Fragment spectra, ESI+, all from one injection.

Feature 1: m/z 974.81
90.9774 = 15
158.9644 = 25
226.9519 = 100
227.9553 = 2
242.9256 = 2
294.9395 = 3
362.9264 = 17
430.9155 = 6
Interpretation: Likely salt cluster ion: C14H10O24F6Na13+. RT = 4.0 min

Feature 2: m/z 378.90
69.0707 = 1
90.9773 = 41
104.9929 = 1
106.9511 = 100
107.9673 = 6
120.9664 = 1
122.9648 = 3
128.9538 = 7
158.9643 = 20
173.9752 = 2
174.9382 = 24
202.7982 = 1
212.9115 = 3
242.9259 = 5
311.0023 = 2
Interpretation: Reads as inorganic or metal-containing ion. RT = 4.0 min

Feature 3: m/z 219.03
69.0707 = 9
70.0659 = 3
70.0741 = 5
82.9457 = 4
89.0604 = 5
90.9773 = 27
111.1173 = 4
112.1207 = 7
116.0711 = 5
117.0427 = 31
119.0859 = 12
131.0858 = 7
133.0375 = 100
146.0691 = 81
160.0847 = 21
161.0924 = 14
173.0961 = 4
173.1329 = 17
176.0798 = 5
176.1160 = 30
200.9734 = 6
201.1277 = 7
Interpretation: Not annotated. RT = 4.0 min

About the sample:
Sample origin: Aspergillus aculeatus
Mass spectrometer: Q Exactive
Study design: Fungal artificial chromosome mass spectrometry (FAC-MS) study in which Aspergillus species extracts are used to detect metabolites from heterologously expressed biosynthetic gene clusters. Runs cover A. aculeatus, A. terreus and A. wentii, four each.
Project: FAC-MS A terreus
